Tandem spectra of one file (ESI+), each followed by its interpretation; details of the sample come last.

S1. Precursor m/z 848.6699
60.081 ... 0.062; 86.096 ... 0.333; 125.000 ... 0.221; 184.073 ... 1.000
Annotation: Small ions: 86.096 C5H12N+, 60.081 C3H10N+. Observed at 197 s.

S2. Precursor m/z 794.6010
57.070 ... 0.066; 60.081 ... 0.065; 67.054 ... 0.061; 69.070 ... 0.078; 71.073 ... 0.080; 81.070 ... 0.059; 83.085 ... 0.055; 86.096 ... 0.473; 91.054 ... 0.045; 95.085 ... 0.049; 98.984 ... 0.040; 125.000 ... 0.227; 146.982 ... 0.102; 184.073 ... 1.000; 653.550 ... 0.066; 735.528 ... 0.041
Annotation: Ion formula probably C44H86NNaO7P+. Likely class: Glycerophospholipids. This ion alone may not settle the call. Observed at 199 s.
Peak formulas, by exact mass: 735.528 = C41H77NaO7P+ | 653.550 = C43H73O4+ | 146.982 = C2H5NaO4P+ | 95.085 = C7H11+ | 91.054 = C7H7+ | 86.096 = C5H12N+ | 83.085 = C6H11+ | 81.070 = C6H9+ | 69.070 = C5H9+ | 67.054 = C5H7+ | 60.081 = C3H10N+ | 57.070 = C4H9+

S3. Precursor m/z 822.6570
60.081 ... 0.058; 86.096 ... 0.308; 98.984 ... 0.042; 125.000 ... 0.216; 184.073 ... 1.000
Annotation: Small ions: 86.096 C5H12N+, 60.081 C3H10N+. Observed at 205 s.

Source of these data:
Sample origin: Mus musculus
Acquired on: Q Exactive
Preparation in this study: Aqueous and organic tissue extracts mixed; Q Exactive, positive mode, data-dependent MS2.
Extract: aqueous and organic extracts mixed
Method: Q Exactive, positive mode, ddMS2
Material: oesophagus tissue
Project: Mice GIMap Oesophagus Positive
